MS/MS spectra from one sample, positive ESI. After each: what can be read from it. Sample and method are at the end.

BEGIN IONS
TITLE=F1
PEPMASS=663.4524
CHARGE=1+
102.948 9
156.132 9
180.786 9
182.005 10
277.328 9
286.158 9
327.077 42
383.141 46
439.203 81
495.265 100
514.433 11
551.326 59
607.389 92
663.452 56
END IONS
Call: Losses from the precursor: C4H8 to 607.389. Assigned ions: 607.389 C38H56O4P+, 495.265 C30H40O4P+, 439.203 C26H32O4P+. [M+H]+ of C42H63O4P; probably Tris(2,4-di-tert-butylphenyl)phosphate, CC(C)(C)c1ccc(OP(=O)(Oc2ccc(C(C)(C)C)cc2C(C)(C)C)Oc2ccc(C(C)(C)C)cc2C(C)(C)C)c(C(C)(C)C)c1 or a near isomer. Observed at 155 s. CE 35.
Structure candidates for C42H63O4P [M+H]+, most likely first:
- Tris(2,4-di-tert-butylphenyl)phosphate, CC(C)(C)c1ccc(OP(=O)(Oc2ccc(C(C)(C)C)cc2C(C)(C)C)Oc2ccc(C(C)(C)C)cc2C(C)(C)C)c(C(C)(C)C)c1 0.38
- tris(3,5-ditert-butylphenyl) phosphate, CC(C)(C)c1cc(OP(=O)(Oc2cc(C(C)(C)C)cc(C(C)(C)C)c2)Oc2cc(C(C)(C)C)cc(C(C)(C)C)c2)cc(C(C)(C)C)c1 0.04
- other 0.58

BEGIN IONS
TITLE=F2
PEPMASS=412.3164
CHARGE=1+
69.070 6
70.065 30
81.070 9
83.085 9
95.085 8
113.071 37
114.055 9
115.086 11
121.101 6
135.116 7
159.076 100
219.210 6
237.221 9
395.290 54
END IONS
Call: Losses from the precursor: NH3 to 395.290. Assigned ions: 395.290 C22H39N2O4+, 159.076 C6H11N2O3+. Tentatively the lipid FA 16:1 amide of citrulline (C22H41N3O4, [M+H]+). Observed at 155 s. CE 35.

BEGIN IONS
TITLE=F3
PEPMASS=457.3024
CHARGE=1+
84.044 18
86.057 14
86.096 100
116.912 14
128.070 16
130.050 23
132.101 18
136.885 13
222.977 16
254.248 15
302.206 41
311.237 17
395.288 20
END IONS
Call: Formula candidates: C20H46N2O7P+, score 0.10. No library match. Observed at 155 s. CE 35.

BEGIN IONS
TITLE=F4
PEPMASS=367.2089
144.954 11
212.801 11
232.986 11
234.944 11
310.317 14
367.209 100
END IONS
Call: Tentative composition C18H32NaO6+. Another ion of the same compound would help confirm this. Observed at 155 s. CE 35.

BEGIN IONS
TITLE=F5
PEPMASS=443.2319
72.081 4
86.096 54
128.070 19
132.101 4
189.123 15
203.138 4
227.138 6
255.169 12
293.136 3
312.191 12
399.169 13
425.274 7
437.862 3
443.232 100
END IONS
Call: Composition C28H31N2O3+; not identified further. Likely class: Benzopyrans. A better scan would help confirm this. The spectrum may be mixed. Observed at 156 s. CE 35.

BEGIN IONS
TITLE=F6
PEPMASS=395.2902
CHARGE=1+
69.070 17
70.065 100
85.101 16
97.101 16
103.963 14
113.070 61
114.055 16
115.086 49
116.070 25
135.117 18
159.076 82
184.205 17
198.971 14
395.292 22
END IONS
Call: Tentative composition C22H39N2O4+. Another ion of the same compound would help confirm this. Observed at 156 s. CE 35.

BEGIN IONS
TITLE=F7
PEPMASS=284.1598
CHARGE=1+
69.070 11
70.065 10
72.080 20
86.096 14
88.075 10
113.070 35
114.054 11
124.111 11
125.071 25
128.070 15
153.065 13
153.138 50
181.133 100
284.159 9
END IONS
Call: Tentative composition C13H22N3O4+. Another ion of the same compound would help confirm this. Observed at 156 s. CE 35.

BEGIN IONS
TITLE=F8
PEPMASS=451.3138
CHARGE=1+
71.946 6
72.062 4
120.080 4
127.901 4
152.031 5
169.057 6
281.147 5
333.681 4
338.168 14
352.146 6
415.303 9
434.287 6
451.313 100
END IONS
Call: Losses from the precursor: NH3 to 434.287. Composition C23H44N2NaO5+; not identified further. A better scan would help confirm this. Observed at 157 s. CE 35.

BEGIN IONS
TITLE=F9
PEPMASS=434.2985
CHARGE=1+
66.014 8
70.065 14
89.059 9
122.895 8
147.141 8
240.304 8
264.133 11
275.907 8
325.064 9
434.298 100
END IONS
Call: Composition C22H41N3NaO4+; not identified further. Another ion of the same compound would help confirm this. Observed at 157 s. CE 35.

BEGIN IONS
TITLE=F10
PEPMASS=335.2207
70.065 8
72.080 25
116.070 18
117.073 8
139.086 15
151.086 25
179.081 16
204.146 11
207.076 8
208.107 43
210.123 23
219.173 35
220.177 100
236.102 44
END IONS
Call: Ion C20H31O4+, likely [M+H]+ of C20H30O4; structure open. Some main peaks are unassigned, so the spectrum may be mixed. The spectrum may be mixed. Observed at 157 s. CE 35.

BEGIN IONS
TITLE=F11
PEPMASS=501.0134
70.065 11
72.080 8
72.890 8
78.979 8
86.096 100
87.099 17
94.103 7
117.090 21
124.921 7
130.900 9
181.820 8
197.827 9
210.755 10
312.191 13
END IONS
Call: Formula: undetermined. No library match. The spectrum may be mixed. Observed at 157 s. CE 35.

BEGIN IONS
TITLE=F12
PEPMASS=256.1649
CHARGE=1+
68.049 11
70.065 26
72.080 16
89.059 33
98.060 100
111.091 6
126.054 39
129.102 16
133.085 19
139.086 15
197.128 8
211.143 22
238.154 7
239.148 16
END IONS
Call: Assigned ions: 126.054 C6H8NO2+, 98.060 C5H8NO+. Tentative composition C12H22N3O3+. Likely class: Carboxylic acids and derivatives. The spectrum may be mixed. Observed at 157 s. CE 35.

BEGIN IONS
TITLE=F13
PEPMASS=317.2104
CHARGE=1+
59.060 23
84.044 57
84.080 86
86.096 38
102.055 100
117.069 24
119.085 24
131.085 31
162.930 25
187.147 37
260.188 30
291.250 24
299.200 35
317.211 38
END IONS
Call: Losses from the precursor: H2O to 299.200. Formula: undetermined. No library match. Observed at 158 s. CE 35.

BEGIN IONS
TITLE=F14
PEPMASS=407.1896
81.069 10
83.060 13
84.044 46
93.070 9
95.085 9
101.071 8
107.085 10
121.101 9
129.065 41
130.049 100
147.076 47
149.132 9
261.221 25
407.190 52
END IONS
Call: Formula: undetermined. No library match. The spectrum may be mixed. Observed at 158 s. CE 35.

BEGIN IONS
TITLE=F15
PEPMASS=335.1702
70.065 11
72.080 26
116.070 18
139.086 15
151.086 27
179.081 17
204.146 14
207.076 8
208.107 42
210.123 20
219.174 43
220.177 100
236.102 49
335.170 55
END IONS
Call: Main product ions: 236.102 C11H14N3O3+, 208.107 C10H14N3O2+, 151.086 C8H11N2O+, 72.080 C4H10N+. Ion C16H23N4O4+, likely [M+H]+ of C16H22N4O4; structure open. Observed at 158 s. CE 35.

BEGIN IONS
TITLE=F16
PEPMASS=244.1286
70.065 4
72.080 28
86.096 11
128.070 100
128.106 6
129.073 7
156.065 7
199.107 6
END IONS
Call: Fragment formulas: 199.107 C9H15N2O3+, 156.065 C7H10NO3+, 128.106 C7H14NO+, 128.070 C6H10NO2+, 86.096 C5H12N+, 72.080 C4H10N+. Tentative composition C10H18N3O4+. The spectrum may be mixed. Observed at 158 s. CE 35.

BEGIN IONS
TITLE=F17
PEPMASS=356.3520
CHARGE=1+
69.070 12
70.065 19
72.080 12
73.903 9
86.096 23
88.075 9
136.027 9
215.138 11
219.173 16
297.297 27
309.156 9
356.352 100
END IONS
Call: Tentative composition C22H46NO2+. Observed at 159 s. CE 35.

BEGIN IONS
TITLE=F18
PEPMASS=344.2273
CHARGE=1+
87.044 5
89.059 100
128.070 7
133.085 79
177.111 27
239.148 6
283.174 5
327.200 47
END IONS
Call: Losses from the precursor: NH3 to 327.200. [M+NH4]+ of C14H30O8, probably heptaethylene glycol, OCCOCCOCCOCCOCCOCCOCCO. Observed at 159 s. CE 35.
Structure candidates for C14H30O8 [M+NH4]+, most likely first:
- heptaethylene glycol, OCCOCCOCCOCCOCCOCCOCCO 0.72
- other 0.28

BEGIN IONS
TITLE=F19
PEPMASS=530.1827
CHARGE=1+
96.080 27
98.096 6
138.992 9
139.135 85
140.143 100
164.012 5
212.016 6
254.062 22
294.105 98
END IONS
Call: Formula: undetermined. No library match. Observed at 159 s. CE 35.

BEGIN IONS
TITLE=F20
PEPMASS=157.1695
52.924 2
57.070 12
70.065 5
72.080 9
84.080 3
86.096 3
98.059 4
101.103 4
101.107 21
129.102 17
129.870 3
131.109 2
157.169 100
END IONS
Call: Losses from the precursor: C4H8 to 101.107. Main product ions: 101.107 C5H13N2+, 57.070 C4H9+. Ion C9H21N2+, likely [M+H]+ of C9H20N2; structure open. Observed at 160 s. CE 35.

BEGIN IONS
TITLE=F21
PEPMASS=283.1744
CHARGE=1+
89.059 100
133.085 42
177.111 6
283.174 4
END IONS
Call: Assigned ions: 177.111 C8H17O4+, 133.085 C6H13O3+, 89.059 C4H9O2+. [M+H]+ of C12H26O7, probably Hexaethylene glycol, OCCOCCOCCOCCOCCOCCO. Likely class: Organooxygen compounds. Observed at 160 s. CE 35.
Structure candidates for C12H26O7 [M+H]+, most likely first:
- Hexaethylene glycol, OCCOCCOCCOCCOCCOCCO 0.83
- other 0.17

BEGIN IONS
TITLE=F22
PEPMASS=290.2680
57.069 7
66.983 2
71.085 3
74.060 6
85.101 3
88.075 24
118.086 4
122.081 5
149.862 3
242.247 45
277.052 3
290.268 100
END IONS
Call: Ion C16H36NO3+, likely [M+H]+ of C16H35NO3; structure open. Likely class: Organonitrogen compounds. Observed at 160 s. CE 35.
Structure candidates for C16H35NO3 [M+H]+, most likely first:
- N,N-bis(2-hydroxyethyl)dodecan-1-amine oxide, CCCCCCCCCCCC[N+]([O-])(CCO)CCO 0.49
- other 0.51

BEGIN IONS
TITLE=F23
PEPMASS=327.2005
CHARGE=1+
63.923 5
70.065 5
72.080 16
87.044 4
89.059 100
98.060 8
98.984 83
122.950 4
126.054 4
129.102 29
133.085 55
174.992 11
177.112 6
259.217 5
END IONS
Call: Formula: undetermined. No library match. Observed at 160 s. CE 35.

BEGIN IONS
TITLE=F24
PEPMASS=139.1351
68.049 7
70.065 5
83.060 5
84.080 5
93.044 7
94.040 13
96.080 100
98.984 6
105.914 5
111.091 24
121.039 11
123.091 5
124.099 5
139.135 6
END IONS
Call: Formula: undetermined. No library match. Observed at 160 s. CE 35.

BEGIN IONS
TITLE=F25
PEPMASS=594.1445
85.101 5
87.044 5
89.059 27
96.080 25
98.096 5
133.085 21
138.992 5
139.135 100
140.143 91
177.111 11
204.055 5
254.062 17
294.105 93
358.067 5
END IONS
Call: Formula: undetermined. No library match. The spectrum may be mixed. Observed at 161 s. CE 35.

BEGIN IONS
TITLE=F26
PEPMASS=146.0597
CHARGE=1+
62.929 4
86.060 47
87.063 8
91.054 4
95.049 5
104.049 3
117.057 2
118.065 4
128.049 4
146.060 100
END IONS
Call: Fragments: 128.049 C9H6N+, 118.065 C8H8N+, 104.049 C7H6N+, 91.054 C7H7+. Composition C9H8NO+; not identified further. Observed at 161 s. CE 35.

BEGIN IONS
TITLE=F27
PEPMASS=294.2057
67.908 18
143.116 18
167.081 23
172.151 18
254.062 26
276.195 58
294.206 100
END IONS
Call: Losses from the precursor: H2O to 276.195. Tentative composition C17H28NO3+. The spectrum may be mixed. Observed at 161 s. CE 35.

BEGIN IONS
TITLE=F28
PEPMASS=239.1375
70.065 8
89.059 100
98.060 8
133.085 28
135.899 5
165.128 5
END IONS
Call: Ion C12H19N2O3+, likely [M+H]+ of C12H18N2O3; structure open. A better scan would help confirm this. The spectrum may be mixed. Observed at 162 s. CE 35.
Structure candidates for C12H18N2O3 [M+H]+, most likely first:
- Secobarbital, C=CCC1(C(C)CCC)C(O)=NC(=O)N=C1O 0.11
- other 0.89

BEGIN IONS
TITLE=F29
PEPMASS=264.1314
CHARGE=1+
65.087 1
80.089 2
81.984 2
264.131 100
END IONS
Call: Composition C11H19N3NaO3+; not identified further. Another ion of the same compound would help confirm this. Observed at 162 s. CE 35.

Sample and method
Species: Homo sapiens
Mass spectrometer: Obitrap ID-X Tribrid
Sample: time: 2-10 days (fresh, pre-placement); clinical group: deceased body donor; material: tibial bone; method: HILIC, positive ESI, metabolomics; decomposition stage: Fresh
Data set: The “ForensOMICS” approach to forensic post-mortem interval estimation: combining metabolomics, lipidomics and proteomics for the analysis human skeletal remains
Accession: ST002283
